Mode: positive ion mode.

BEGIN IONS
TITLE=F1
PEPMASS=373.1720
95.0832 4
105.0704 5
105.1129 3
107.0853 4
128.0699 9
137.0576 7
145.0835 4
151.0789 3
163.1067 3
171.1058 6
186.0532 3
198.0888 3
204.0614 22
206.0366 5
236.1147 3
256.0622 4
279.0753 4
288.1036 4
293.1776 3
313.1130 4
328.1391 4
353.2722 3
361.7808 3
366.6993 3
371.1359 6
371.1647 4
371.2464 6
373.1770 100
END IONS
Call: Low-mass fragments fit 163.1067 C6H15N2O3+, 128.0699 C6H10NO2+, 107.0853 C8H11+, 105.1129 C3H13N4+. No confident formula. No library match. RT = 184 s

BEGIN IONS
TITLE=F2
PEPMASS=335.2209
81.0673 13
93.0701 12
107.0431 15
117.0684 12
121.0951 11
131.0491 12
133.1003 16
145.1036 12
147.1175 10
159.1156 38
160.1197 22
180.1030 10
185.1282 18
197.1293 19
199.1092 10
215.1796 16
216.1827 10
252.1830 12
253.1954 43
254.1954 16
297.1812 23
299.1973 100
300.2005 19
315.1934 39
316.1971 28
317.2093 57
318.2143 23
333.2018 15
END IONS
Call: Losses from the precursor: H2O to 317.2093. Composition C20H31O4+; not identified further. RT = 186 s

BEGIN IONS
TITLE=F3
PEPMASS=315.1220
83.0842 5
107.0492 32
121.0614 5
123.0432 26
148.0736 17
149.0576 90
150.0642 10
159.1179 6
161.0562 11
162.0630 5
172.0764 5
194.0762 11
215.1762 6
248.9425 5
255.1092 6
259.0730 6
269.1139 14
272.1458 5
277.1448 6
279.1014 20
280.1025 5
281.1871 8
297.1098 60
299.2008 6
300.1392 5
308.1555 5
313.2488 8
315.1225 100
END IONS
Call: Losses from the precursor: H2O to 297.1098, 2 H2O to 279.1014. C18H19O5+; most likely C18H18O5 as [M+H]+. No structure assigned. RT = 187 s

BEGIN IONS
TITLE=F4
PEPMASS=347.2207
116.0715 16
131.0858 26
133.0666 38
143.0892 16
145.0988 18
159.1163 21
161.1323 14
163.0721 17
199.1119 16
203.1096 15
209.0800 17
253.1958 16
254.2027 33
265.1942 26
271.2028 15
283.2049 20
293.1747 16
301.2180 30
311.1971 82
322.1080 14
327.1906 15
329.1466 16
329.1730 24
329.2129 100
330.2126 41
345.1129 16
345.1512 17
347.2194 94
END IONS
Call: Losses from the precursor: CH2O2 + H2O to 283.2049. Composition C21H31O4+; not identified further. RT = 187 s

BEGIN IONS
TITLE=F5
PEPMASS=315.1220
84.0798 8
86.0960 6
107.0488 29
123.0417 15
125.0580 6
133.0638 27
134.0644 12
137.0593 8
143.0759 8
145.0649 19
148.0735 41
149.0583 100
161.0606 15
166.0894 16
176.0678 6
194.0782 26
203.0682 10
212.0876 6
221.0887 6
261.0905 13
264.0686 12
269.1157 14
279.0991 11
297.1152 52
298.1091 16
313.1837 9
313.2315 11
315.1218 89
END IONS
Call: Losses from the precursor: CH2O2 to 269.1157, 3 H2O to 261.0905. C18H19O5+; most likely C18H18O5 as [M+H]+. No structure assigned. RT = 188 s

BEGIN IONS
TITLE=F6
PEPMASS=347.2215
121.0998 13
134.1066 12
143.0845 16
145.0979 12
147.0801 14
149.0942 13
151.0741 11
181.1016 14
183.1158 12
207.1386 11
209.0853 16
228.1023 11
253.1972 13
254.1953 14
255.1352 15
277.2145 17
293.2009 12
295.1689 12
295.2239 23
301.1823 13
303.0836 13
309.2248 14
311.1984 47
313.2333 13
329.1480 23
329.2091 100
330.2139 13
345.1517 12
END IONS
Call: Losses from the precursor: H2O to 329.2091. Composition C21H31O4+; not identified further. RT = 189 s

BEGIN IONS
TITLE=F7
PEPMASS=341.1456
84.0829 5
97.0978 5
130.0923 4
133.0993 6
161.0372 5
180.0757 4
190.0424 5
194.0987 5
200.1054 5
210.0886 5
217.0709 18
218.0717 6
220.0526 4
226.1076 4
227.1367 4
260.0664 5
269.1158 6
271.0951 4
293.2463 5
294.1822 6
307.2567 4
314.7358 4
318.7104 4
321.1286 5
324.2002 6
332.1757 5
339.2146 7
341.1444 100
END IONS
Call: Composition C17H22N2NaO4+; not identified further. This ion alone may not settle the call. RT = 190 s

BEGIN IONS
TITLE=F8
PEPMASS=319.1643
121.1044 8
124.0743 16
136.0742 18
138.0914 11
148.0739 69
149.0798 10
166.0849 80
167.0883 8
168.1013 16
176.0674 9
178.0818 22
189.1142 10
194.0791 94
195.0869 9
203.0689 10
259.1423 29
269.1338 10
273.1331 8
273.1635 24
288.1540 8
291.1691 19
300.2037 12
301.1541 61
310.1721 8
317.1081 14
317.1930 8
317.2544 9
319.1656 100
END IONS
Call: Losses from the precursor: H2O to 301.1541, CO to 291.1691, C2H4O2 to 259.1423. No confident formula. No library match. RT = 191 s

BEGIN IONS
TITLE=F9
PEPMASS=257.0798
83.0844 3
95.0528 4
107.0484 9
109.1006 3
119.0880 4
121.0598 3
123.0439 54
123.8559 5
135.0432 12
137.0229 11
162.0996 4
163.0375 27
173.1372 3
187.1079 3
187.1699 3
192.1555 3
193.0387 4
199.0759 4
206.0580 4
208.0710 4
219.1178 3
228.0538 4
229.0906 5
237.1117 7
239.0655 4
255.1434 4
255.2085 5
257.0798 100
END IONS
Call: Tentatively Dihydrodaidzein, O=C1c2ccc(O)cc2OCC1c1ccc(O)cc1 or a related isomer (C15H12O4, [M+H]+). Estimated probability 0.58. RT = 192 s.
Structure candidates for C15H12O4 [M+H]+, most likely first: Dihydrodaidzein, O=C1c2ccc(O)cc2OCC1c1ccc(O)cc1, p=0.35 | 6-hydroxy-3-(4-hydroxyphenyl)-2,3-dihydrochromen-4-one, O=C1c2cc(O)ccc2OCC1c1ccc(O)cc1, p=0.09 | something else, p=0.56

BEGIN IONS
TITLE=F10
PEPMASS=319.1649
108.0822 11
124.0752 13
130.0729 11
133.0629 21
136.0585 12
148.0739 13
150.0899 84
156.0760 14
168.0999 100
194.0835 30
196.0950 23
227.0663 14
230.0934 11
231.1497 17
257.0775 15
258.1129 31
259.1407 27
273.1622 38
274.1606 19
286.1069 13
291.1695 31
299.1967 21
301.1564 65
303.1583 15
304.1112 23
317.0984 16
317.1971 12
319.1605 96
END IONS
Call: Losses from the precursor: CO to 291.1695. Low-mass fragments fit 156.0760 C6H10N3O2+, 124.0752 C7H10NO+. No confident formula. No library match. RT = 192 s

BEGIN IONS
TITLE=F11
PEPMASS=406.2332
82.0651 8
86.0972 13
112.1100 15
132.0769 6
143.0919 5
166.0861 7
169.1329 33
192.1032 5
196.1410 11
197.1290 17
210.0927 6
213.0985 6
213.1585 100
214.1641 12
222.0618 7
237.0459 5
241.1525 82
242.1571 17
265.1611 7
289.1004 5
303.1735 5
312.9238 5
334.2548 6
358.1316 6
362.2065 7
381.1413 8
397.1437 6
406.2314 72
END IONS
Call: Best ion formula, uncertain: C21H32N3O5+. Likely class: Carboxylic acids and derivatives. Estimated probability 0.71. RT = 192 s

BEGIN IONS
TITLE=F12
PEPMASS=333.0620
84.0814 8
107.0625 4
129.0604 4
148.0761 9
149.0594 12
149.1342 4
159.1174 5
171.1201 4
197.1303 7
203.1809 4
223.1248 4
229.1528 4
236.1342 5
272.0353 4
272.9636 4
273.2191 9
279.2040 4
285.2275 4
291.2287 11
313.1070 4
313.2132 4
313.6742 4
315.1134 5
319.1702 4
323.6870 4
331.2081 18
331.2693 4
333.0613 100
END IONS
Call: Composition C12H14N4NaO4S+; not identified further. This ion alone may not settle the call. RT = 192 s

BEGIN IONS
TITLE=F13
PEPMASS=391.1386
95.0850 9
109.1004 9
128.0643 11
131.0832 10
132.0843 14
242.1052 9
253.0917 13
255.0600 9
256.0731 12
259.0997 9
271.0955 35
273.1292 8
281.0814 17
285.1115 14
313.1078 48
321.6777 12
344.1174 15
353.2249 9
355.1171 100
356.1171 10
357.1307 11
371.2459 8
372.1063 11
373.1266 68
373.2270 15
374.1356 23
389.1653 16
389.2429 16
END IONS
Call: Losses from the precursor: H2O to 373.1266, 2 H2O to 355.1171. Composition C20H23O8+; not identified further. A better scan would help confirm this. Estimated probability 0.90. RT = 194 s

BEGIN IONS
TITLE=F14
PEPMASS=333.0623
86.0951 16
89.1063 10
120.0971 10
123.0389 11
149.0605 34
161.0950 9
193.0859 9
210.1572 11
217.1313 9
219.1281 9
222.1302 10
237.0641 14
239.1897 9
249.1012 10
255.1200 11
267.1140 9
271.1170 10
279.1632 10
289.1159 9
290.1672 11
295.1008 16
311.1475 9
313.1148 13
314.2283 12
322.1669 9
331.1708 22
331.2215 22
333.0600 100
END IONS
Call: Composition C12H14N4NaO4S+; not identified further. This ion alone may not settle the call. RT = 194 s

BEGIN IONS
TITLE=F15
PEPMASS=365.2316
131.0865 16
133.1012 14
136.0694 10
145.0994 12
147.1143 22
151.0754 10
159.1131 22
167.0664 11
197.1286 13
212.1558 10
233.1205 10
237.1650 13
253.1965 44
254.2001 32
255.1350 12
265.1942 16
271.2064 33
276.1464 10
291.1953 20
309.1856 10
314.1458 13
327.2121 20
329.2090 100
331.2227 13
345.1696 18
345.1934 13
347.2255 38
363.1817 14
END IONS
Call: Losses from the precursor: 2 H2O to 329.2090. C21H33O5+; most likely C21H32O5 as [M+H]+. No structure assigned. RT = 194 s

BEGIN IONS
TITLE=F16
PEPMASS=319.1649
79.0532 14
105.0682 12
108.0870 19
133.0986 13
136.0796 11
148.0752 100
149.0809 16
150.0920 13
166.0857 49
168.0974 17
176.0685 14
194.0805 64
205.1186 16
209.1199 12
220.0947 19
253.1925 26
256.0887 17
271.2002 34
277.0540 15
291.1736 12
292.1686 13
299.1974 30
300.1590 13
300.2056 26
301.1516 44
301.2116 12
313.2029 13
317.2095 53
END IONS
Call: Best ion formula, uncertain: C17H23N2O4+. RT = 196 s

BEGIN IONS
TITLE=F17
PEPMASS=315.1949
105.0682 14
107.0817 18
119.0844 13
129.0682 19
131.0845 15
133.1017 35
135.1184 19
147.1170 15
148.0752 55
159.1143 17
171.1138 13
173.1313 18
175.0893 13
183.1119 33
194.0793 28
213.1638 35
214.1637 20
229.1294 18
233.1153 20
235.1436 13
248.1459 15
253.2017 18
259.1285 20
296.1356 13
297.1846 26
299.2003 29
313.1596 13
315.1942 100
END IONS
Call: Losses from the precursor: H2O to 297.1846. C20H27O3+; most likely C20H26O3 as [M+H]+. No structure assigned. Much of the strong signal is not assigned to this ion. RT = 197 s

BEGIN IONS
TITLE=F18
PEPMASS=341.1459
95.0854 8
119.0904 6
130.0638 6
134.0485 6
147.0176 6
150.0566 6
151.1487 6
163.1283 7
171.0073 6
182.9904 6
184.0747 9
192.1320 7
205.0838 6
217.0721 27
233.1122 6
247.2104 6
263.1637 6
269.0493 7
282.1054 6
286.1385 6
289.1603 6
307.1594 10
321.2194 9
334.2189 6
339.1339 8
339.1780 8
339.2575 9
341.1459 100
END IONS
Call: Low-mass fragments fit 130.0638 C9H8N+, 95.0854 C7H11+. No confident formula. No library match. RT = 199 s

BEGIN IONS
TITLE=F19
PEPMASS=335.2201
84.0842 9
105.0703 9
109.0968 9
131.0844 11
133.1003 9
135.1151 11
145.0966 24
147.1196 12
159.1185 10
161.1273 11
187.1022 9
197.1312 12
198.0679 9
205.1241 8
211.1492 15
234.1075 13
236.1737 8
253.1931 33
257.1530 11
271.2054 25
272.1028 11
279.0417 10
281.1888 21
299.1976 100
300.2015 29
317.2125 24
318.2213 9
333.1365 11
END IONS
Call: Losses from the precursor: 2 H2O to 299.1976, 3 H2O to 281.1888. C20H31O4+; most likely C20H30O4 as [M+H]+. No structure assigned. RT = 199 s

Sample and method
Organism: Mus musculus
Mass spectrometer: maXis
Sample: material: feces; treatment: poly I:C, no Streptococcus
Study: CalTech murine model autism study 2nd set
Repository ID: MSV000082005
